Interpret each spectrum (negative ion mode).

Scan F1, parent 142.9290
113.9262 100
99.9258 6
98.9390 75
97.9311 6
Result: Reads as inorganic or metal-containing ion. (p = 0.80). Observed at 15.1 min. Collision energy 40.

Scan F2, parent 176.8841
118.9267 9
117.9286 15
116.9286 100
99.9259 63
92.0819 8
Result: Reads as inorganic or metal-containing ion. (p = 0.80). Observed at 15.1 min. Collision energy 40.

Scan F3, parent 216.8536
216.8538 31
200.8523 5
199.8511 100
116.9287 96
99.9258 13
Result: Reads as inorganic or metal-containing ion. (p = 0.80). Observed at 15.1 min. Collision energy 40.

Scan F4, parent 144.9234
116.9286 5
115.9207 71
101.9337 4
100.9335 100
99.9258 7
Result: Reads as inorganic or metal-containing ion. (p = 0.80). Observed at 15.1 min. Collision energy 40.

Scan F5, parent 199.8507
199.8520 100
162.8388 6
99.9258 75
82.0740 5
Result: Reads as inorganic or metal-containing ion. A better scan would help confirm this. (p = 0.78). Observed at 15.1 min. Collision energy 40.

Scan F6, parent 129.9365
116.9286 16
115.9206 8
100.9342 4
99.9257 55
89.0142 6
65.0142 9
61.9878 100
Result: Reads as inorganic or metal-containing ion. (p = 0.80) The spectrum may be mixed. Observed at 15.1 min. Collision energy 40.

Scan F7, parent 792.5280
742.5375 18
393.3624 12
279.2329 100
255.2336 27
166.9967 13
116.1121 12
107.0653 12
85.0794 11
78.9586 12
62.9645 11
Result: C42H80ClNO8P-; most likely C42H80NO8P as [M+Cl]-. No structure assigned. Class: Glycerophospholipids. (p = 0.90). Observed at 15.1 min. Collision energy 40.
Fragment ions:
- 279.2329 C18H31O2-
- 255.2336 C16H31O2-

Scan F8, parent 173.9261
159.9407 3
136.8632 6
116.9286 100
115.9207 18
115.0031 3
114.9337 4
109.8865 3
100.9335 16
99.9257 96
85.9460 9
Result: Reads as inorganic or metal-containing ion. (p = 0.80). Observed at 15.1 min. Collision energy 40.

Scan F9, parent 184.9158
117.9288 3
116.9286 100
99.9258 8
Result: Reads as inorganic or metal-containing ion. (p = 0.80). Observed at 15.1 min. Collision energy 40.

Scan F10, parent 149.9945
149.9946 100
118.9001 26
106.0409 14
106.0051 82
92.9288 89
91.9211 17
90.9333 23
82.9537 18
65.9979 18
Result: Reads as inorganic or metal-containing ion. (p = 0.80). Observed at 15.2 min. Collision energy 40.

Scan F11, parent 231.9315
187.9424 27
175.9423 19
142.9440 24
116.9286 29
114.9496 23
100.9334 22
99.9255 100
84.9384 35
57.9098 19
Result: Reads as inorganic or metal-containing ion. (p = 0.80). Observed at 15.2 min. Collision energy 40.

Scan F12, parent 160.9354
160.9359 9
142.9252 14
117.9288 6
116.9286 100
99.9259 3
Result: Reads as inorganic or metal-containing ion. (p = 0.80). Observed at 15.2 min. Collision energy 40.

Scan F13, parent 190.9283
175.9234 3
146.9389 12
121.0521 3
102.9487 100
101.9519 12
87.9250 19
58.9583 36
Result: Reads as inorganic or metal-containing ion. (p = 0.80). Observed at 15.2 min. Collision energy 40.

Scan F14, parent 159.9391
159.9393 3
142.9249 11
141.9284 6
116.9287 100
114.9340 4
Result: Reads as inorganic or metal-containing ion. (p = 0.80). Observed at 15.2 min. Collision energy 40.

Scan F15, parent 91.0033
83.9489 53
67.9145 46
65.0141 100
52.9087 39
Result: Reads as inorganic or metal-containing ion. (p = 0.65). Observed at 15.2 min. Collision energy 40.

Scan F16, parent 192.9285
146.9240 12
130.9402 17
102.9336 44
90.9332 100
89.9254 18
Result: Reads as inorganic or metal-containing ion. (p = 0.80). Observed at 15.2 min. Collision energy 40.

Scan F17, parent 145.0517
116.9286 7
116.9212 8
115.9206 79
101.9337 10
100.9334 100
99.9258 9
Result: Reads as inorganic or metal-containing ion. (p = 0.80) The spectrum may be mixed. Observed at 15.2 min. Collision energy 40.

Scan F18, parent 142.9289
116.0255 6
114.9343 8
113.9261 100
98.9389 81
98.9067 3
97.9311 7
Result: Reads as inorganic or metal-containing ion. (p = 0.80). Observed at 15.2 min. Collision energy 40.

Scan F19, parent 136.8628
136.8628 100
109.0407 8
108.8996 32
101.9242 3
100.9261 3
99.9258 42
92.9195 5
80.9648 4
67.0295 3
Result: Reads as inorganic or metal-containing ion. (p = 0.80) The spectrum may be mixed. Observed at 15.3 min. Collision energy 40.

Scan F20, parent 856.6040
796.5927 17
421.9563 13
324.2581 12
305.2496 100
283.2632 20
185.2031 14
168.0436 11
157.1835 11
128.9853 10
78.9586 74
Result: C47H87NO10P-; most likely C46H86NO8P as [M+HCOO]-. No structure assigned. (p = 0.81). Observed at 15.3 min. Collision energy 40.
Fragment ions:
- 305.2496 C20H33O2-
- 168.0436 C4H11NO4P-
- 78.9586 O3P-

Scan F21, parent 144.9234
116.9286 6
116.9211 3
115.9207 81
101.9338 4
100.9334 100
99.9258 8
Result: Reads as inorganic or metal-containing ion. (p = 0.80). Observed at 15.3 min. Collision energy 40.

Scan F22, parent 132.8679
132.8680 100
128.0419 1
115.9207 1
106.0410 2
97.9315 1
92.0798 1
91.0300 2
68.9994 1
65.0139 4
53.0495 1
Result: No formula scored well. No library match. Observed at 15.3 min. Collision energy 40.

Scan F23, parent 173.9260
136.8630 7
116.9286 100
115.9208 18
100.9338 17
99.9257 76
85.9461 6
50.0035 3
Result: Reads as inorganic or metal-containing ion. (p = 0.80). Observed at 15.3 min. Collision energy 40.

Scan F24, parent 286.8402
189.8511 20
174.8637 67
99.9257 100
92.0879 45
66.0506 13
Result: Reads as inorganic or metal-containing ion. (p = 0.80). Observed at 15.3 min. Collision energy 40.

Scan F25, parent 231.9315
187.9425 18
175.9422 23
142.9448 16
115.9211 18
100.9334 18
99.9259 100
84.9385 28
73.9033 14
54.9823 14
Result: Reads as inorganic or metal-containing ion. (p = 0.80). Observed at 15.3 min. Collision energy 40.

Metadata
Sample origin: Canis lupus familiaris
Mass spectrometer: Thermo Q Exactive Orbitrap
Sample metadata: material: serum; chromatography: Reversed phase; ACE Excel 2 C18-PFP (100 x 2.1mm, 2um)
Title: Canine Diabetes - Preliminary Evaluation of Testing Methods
